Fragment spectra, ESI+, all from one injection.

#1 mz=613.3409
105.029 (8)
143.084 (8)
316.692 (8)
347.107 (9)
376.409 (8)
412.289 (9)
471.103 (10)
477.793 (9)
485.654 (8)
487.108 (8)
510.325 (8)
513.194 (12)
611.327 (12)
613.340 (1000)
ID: Ion formula probably C26H54NaO14+. Another ion of the same compound would help confirm this. RT = 87 s

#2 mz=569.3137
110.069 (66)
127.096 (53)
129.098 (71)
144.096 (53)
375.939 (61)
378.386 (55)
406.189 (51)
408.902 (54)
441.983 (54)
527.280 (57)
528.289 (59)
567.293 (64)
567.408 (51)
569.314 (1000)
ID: Ion formula probably C24H50NaO13+. Another ion of the same compound would help confirm this. RT = 89 s

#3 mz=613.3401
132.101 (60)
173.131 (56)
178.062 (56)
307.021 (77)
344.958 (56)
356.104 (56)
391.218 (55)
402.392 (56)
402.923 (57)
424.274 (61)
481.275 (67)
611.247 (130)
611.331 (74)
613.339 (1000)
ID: Ion formula probably C26H54NaO14+. Another ion of the same compound would help confirm this. RT = 89 s

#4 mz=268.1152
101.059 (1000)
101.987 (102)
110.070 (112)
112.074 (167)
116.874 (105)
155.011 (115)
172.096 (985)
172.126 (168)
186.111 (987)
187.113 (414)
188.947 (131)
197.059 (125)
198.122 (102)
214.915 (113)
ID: Candidate ion formulas, none certain: C13H18NO5+ (score 0.14, explains 59%). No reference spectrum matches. RT = 93 s

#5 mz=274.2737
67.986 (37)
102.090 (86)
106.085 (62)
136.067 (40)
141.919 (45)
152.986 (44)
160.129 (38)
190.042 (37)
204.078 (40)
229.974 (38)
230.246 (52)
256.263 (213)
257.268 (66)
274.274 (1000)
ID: Ion formula probably C16H36NO2+. RT = 119 s

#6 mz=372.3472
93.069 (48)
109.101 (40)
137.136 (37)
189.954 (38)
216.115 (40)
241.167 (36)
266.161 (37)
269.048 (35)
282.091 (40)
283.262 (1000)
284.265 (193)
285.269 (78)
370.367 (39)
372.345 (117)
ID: Ion formula probably C22H46NO3+. RT = 149 s.
Peaks:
m/z 93.069 C7H9+
m/z 109.101 C8H13+
m/z 283.262 C18H35O2+ loss of C4H11NO
m/z 372.345 precursor

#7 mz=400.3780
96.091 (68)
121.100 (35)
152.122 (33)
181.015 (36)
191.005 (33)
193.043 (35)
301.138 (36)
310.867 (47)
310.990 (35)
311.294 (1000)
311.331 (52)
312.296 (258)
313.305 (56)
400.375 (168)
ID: Ion formula probably C24H50NO3+. RT = 159 s.
Peaks:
m/z 311.294 C20H39O2+ loss of C4H11NO
m/z 311.331 C21H43O+ loss of C3H7NO2
m/z 400.375 precursor

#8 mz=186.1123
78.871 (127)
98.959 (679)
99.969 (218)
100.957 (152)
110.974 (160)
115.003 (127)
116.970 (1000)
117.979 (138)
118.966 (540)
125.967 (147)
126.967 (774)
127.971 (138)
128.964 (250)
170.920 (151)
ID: Ion formula probably C9H16NO3+. Much of the strong signal is not assigned to this ion. RT = 224 s

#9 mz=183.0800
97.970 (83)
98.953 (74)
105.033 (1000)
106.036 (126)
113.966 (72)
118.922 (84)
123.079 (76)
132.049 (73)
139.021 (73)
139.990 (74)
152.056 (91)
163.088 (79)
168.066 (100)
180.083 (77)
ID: Ion C13H11O+, likely [M+H]+ of C13H10O; structure open. RT = 376 s.
Candidates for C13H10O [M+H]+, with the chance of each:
Benzophenone, O=C(c1ccccc1)c1ccccc1 0.39
other 0.61
Peaks:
m/z 105.033 C7H5O+ loss of C6H6

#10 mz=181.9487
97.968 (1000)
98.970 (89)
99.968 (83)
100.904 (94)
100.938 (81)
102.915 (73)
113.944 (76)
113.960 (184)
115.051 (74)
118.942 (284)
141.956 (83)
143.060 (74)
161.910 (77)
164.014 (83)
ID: Likely inorganic or metal-containing ion. This scan alone may not settle the call. RT = 541 s

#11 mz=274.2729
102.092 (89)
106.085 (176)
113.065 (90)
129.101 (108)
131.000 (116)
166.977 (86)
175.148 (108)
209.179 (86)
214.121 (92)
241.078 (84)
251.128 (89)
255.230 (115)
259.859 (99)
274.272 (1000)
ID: Ion formula probably C16H36NO2+. This scan alone may not settle the call. RT = 599 s

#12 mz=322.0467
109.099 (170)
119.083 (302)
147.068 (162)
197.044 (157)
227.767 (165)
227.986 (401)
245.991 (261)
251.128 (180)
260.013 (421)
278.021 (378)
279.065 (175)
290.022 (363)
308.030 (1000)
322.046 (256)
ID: Losses from the precursor: CH4O to 290.022. Formula: undetermined. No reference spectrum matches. RT = 618 s

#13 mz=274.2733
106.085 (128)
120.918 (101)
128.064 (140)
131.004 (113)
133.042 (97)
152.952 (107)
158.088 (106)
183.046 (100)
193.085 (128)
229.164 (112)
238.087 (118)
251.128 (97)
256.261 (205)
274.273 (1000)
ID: Ion formula probably C16H36NO2+. RT = 1079 s

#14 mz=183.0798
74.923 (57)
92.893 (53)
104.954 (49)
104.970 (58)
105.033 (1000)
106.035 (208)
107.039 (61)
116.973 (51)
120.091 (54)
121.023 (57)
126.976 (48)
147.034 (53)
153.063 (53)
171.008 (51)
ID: Ion C13H11O+, likely [M+H]+ of C13H10O; structure open. This scan alone may not settle the call. RT = 1095 s.
Candidates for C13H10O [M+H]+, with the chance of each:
Benzophenone, O=C(c1ccccc1)c1ccccc1 0.35
Atractylodin, CC=CC#CC#CC=Cc1ccco1 0.06
2-(3-phenylpropa-1,2-dienyl)furan, C(=Cc1ccccc1)=Cc1ccco1 0.05
other 0.54
Peaks:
m/z 105.033 C7H5O+ loss of C6H6

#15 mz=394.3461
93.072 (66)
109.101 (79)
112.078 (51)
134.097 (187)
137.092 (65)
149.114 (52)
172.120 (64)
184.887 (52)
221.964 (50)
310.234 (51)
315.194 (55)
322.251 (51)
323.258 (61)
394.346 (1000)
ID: Ion formula probably C28H44N+. This scan alone may not settle the call. RT = 1132 s

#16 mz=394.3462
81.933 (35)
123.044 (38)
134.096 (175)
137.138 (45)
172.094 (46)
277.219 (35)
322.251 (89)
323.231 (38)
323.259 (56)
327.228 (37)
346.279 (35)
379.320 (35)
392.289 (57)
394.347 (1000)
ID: Ion formula C28H44N+; adduct and structure open. This scan alone may not settle the call. RT = 1133 s

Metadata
Instrument: maXis
Run details: run type: blank
Title: Cave Bacteria Metabolic Profiling
Keywords: Cave Bacteria
